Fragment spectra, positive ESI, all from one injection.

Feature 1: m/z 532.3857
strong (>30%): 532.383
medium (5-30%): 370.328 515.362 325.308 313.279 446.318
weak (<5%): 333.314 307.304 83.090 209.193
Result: Unassigned. Observed at 239 s.

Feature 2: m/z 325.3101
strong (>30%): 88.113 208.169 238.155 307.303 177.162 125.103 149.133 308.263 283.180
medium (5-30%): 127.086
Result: Small ions: 88.113 C5H14N+. Observed at 240 s.

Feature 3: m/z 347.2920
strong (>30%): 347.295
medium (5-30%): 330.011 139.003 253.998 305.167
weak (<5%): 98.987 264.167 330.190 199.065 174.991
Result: Tentative composition C21H40NaO2+. Another ion of the same compound would help confirm this. Observed at 241 s.

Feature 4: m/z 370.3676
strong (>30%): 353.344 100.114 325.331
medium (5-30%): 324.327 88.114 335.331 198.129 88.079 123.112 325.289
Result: Mass differences fit H2O + NH3 to 335.331, C2H6O to 324.327. Observed at 241 s.

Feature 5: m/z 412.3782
strong (>30%): 100.113 [C6H14N+]
medium (5-30%): 88.113 [C5H14N+] 88.076 [C4H10NO+] 83.087 325.288
weak (<5%): 395.307 367.204 359.347
Result: Tentative composition C25H50NO3+. Another ion of the same compound would help confirm this. Estimated probability 0.58. Observed at 242 s.

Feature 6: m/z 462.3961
strong (>30%): 462.396 [C29H52NO3+ precursor] 444.382 [C29H50NO2+]
medium (5-30%): 427.355 445.366 [C29H49O3+] 151.075 [C9H11O2+] 166.084 341.018
weak (<5%): 445.113 165.091 [C10H13O2+] 203.107 [C13H15O2+]
Result: Tentative composition C29H52NO3+. Estimated probability 0.67. Observed at 244 s.

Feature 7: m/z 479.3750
strong (>30%): 479.371 [C29H51O5+ precursor]
medium (5-30%): 419.352 [C27H47O3+] 461.363 [C29H49O4+] 88.113 153.054 [C8H9O3+] 88.077 391.318 293.214
weak (<5%): 307.229 [C19H31O3+] 279.196 [C17H27O3+]
Result: Tentative composition C29H51O5+. May be an in-source fragment. Estimated probability 0.69. Observed at 248 s.

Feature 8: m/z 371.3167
strong (>30%): 371.318 [C22H43O4+ precursor] 129.055 [C6H9O3+] 259.191 [C14H27O4+]
medium (5-30%): 111.044 [C6H7O2+] 147.064 59.062 241.185 100.114 101.061 55.058
Result: Ion C22H43O4+, likely [M+H]+ of C22H42O4; structure open. Likely class: Fatty Acyls. This scan alone may not settle the call. Estimated probability 0.92. Observed at 251 s.
Chance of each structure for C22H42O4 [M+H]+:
- 30% Dioctyl adipate, CCCCCCCCOC(=O)CCCCC(=O)OCCCCCCCC
- 24% Di(2-ethylhexyl) adipate, CCCCC(CC)COC(=O)CCCCC(=O)OCC(CC)CCCC
- 46% none of these

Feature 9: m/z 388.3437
strong (>30%): 371.318 [C22H43O4+] 129.055 [C6H9O3+]
medium (5-30%): 259.189 [C14H27O4+ (piece *OC(=O)CCCCC(=O)OCC(CC)CCCC)] 241.179 147.065 [C6H11O4+] 111.045 [C6H7O2+] 371.231 101.061
weak (<5%): 100.113 71.089
Result: Likely Di(2-ethylhexyl) adipate, CCCCC(CC)COC(=O)CCCCC(=O)OCC(CC)CCCC (C22H42O4, [M+NH4]+). Likely class: Fatty Acyls. Estimated probability 0.85. Observed at 251 s.
Chance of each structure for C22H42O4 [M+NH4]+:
- 85% Di(2-ethylhexyl) adipate, CCCCC(CC)COC(=O)CCCCC(=O)OCC(CC)CCCC
- 7% Dioctyl adipate, CCCCCCCCOC(=O)CCCCC(=O)OCCCCCCCC
- 8% none of these

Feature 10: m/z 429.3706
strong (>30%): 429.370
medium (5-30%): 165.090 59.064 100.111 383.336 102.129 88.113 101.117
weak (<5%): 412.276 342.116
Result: Tentative composition C24H49N2O4+. Another ion of the same compound would help confirm this. Observed at 251 s.

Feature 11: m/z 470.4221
strong (>30%): 470.424 [C28H56NO4+ precursor] 100.113 [C6H14N+]
medium (5-30%): 339.325 [C22H43O2+]
weak (<5%): 83.088 435.412 435.370 410.286 421.368 [C27H49O3+] 453.390 453.367
Result: Composition C28H56NO4+; not identified further. This scan alone may not settle the call. Estimated probability 0.94. Observed at 252 s.

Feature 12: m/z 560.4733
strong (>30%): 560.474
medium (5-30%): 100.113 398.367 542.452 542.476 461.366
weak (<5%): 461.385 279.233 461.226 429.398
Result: Small ions: 100.113 C6H14N+. Observed at 252 s.

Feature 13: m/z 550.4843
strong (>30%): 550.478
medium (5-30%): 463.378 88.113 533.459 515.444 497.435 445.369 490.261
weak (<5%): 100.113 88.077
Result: Mass differences fit NH3 to 533.459. Small ions: 100.113 C6H14N+, 88.077 C4H10NO+. Observed at 254 s.

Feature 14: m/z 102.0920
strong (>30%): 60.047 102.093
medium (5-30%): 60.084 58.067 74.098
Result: Tentative composition C5H12NO+. Observed at 256 s.

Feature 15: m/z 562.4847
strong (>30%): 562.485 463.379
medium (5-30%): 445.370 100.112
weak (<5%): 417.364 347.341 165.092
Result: Tentative formulas, best first: C35H64NO4+ (73% of fragment height). Assuming C35H64NO4+: main product ions: 463.379 C29H51O4+, 445.370 C29H49O3+. Observed at 256 s.

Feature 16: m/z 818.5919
strong (>30%): 818.589 [C44H85NO10P+ precursor]
medium (5-30%): 800.580 [C44H83NO9P+] 184.073 [C5H15NO4P+]
weak (<5%): 678.472 [C35H69NO9P+]
Result: Ion C44H85NO10P+, likely [M+H]+ of C44H84NO10P; structure open. Likely class: Glycerophospholipids. Estimated probability 0.80. Observed at 258 s.

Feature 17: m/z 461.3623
strong (>30%): 419.350 [C27H47O3+] 461.361 [C29H49O4+ precursor] 443.353 [C29H47O3+]
medium (5-30%): 177.055 [C10H9O3+] 401.340 [C27H45O2+] 443.377 149.058 397.345 [C28H45O+] 425.358 383.339
Result: Ion C29H49O4+, likely [M+H]+ of C29H48O4; structure open. Estimated probability 0.78. Observed at 259 s.
Chance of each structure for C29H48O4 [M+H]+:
- 6% Cc1c(O)c(C)c(C(=O)O)c2c1CCC(C)(CCCC(C)CCCC(C)CCCC(C)C)O2
- 5% Cc1c(C)c2c(c(C(=O)O)c1O)CCC(C)(CCCC(C)CCCC(C)CCCC(C)C)O2
- 89% none of these

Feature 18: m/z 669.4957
strong (>30%): 669.493 [C35H71N2NaO6P+ precursor]
medium (5-30%): 610.418 [C32H62NNaO6P+] 486.429
weak (<5%): 146.984 570.377 279.100
Result: A weak lead: SM 30:1;O2, C35H71N2O6P, [M+Na]+. Estimated probability 0.53. Observed at 260 s.

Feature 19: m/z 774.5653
strong (>30%): 774.560 [C42H81NO9P+ precursor] 756.553 [C42H79NO8P+]
medium (5-30%): 184.073 [C5H15NO4P+]
Result: Likely the lipid PC 34:2;O (C42H80NO9P, [M+H]+). Estimated probability 0.75. Observed at 262 s.

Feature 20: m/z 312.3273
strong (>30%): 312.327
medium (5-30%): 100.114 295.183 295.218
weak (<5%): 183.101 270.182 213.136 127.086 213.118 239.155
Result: No annotation. Observed at 264 s.

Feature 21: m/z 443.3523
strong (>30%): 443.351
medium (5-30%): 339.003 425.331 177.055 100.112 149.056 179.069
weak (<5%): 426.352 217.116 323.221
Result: Tentative composition C29H47O3+. Observed at 265 s.

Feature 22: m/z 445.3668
strong (>30%): 445.367 [C29H49O3+ precursor] 427.357 [C29H47O2+]
medium (5-30%): 167.070 [C9H11O3+] 428.363 [C29H48O2+•] 409.346 [C29H45O+] 203.108 [C13H15O2+]
weak (<5%): 346.016 191.104 231.142 340.992
Result: Ion C29H49O3+, likely [M+H]+ of C29H48O3; structure open. Estimated probability 0.71. Observed at 267 s.
Chance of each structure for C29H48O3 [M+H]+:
- 15% b-hydroxy-4b-methyl-5a-cholest-7-ene-4a-carboxylate, CC(C)CCCC(C)C1CCC2C3=CCC4C(C)(CCC(O)C4(C)C(=O)O)C3CCC21C
- 85% none of these

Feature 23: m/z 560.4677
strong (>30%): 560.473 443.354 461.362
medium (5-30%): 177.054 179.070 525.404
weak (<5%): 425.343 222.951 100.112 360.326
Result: Tentative formulas, best first: C35H62NO4+ (56% of fragment height). Assuming C35H62NO4+: assigned ions: 461.362 C29H49O4+, 443.354 C29H47O3+, 360.326 C24H42NO+, 179.070 C10H11O3+, 177.054 C10H9O3+. Observed at 267 s.

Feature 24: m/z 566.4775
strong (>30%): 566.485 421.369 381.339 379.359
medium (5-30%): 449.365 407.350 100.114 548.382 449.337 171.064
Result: Tentative formulas, best first: C34H64NO5+ (50% of fragment height). Assuming C34H64NO5+: assigned ions: 449.365 C28H49O4+, 421.369 C27H49O3+, 407.350 C26H47O3+, 381.339 C24H45O3+, 379.359 C25H47O2+. Observed at 267 s.

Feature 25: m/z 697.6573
strong (>30%): 360.323 [C22H43NNaO+]
medium (5-30%): 697.655 [C44H86N2NaO2+ precursor] 638.446
weak (<5%): 514.445 512.431 513.464 184.072
Result: Tentative composition C44H86N2NaO2+. Estimated probability 0.89. Observed at 270 s.

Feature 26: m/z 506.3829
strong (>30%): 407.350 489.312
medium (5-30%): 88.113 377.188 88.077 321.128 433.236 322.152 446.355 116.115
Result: Small ions: 88.113 C5H14N+, 88.077 C4H10NO+. Observed at 277 s.

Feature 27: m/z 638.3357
strong (>30%): 621.310 [C33H51O7P2+]
medium (5-30%): 509.185 [C25H35O7P2+] 638.336 [C33H54NO7P2+ precursor] 565.249 [C29H43O7P2+] 453.122 [C21H27O7P2+]
weak (<5%): 335.177 279.114 223.051 271.206
Result: Tentative composition C33H54NO7P2+. Estimated probability 0.59. Observed at 279 s.
Chance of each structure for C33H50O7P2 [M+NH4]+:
- 39% CC(C)(C)c1ccc(OP2OCC3(CO2)COP(=O)(Oc2ccc(C(C)(C)C)cc2C(C)(C)C)OC3)c(C(C)(C)C)c1
- 61% none of these

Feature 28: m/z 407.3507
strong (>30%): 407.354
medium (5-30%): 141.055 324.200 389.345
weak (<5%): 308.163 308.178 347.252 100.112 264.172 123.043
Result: Small ions: 100.112 C6H14N+. Observed at 282 s.

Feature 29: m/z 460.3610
strong (>30%): 460.362 [C25H50NO6+ precursor] 383.316 [C23H43O4+]
medium (5-30%): 159.065 [C7H11O4+]
weak (<5%): 99.046 377.233 100.111 83.093
Result: Tentative composition C25H50NO6+. Observed at 282 s.

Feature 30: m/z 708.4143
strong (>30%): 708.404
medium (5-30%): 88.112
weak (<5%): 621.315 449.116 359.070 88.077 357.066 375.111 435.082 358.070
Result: Small ions: 88.112 C5H14N+, 88.077 C4H10NO+. Observed at 283 s.

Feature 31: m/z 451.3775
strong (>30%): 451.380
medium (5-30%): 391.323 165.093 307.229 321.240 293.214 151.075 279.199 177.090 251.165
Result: Tentative composition C26H52NaO4+. Another ion of the same compound would help confirm this. Observed at 284 s.

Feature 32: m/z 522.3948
strong (>30%): 522.391 [C27H57NO6P+ precursor] 487.379
medium (5-30%): 445.368 427.361 350.376 203.104 368.385 132.138 [C7H18NO+] 165.091 [C10H13O2+] 504.383 [C27H55NO5P+]
Result: A weak lead: LPE O-22:1, C27H56NO6P, [M+H]+. This scan alone may not settle the call. Estimated probability 0.66. Observed at 285 s.

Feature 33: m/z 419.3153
strong (>30%): 419.317 [C26H43O4+ precursor] 149.023 [C8H5O3+]
medium (5-30%): 275.164 [C17H23O3+] 71.087 127.148 [C9H19+] 85.103 293.172 57.073
weak (<5%): 167.033 336.178
Result: Ion C26H43O4+, likely [M+H]+ of C26H42O4; structure open. Likely class: Benzene and substituted derivatives. This scan alone may not settle the call. Estimated probability 0.79. Observed at 287 s.
Chance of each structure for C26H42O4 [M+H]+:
- 24% Diisononyl phthalate, CC(C)CCCCCCOC(=O)c1ccccc1C(=O)OCCCCCCC(C)C
- 3% bis(4,5-dimethylheptyl) benzene-1,2-dicarboxylate, CCC(C)C(C)CCCOC(=O)c1ccccc1C(=O)OCCCC(C)C(C)CC
- 3% bis(4,5,5-trimethylhexyl) benzene-1,2-dicarboxylate, CC(CCCOC(=O)c1ccccc1C(=O)OCCCC(C)C(C)(C)C)C(C)(C)C
- 3% Bis(3,5,5-trimethylhexyl) phthalate, CC(CCOC(=O)c1ccccc1C(=O)OCCC(C)CC(C)(C)C)CC(C)(C)C
- 67% none of these

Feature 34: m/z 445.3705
strong (>30%): 445.370 [C29H49O3+ precursor]
medium (5-30%): 428.364 [C29H48O2+•] 427.358 [C29H47O2+] 165.092 [C10H13O2+] 410.366 289.288 [C21H37+]
weak (<5%): 307.297 399.356 403.353 403.370
Result: Tentative composition C29H49O3+. This scan alone may not settle the call. Estimated probability 0.75. Observed at 287 s.
Chance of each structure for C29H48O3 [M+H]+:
- 12% CCC(CCC(C)C1CCC2=C3C(O)C4OC45CC(O)CCC5(C)C3CCC21C)C(C)C
- 3% CC(CCC(C)C1CCC2C3=CC(O)C4(O)CC(O)CCC4(C)C3CCC21C)C1CC1C
- 85% none of these

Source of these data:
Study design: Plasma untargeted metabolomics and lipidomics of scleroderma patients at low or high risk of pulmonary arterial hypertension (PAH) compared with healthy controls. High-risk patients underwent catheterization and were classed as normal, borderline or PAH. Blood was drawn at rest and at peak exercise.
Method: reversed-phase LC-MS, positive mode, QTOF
Run type: pooled QC
Dataset: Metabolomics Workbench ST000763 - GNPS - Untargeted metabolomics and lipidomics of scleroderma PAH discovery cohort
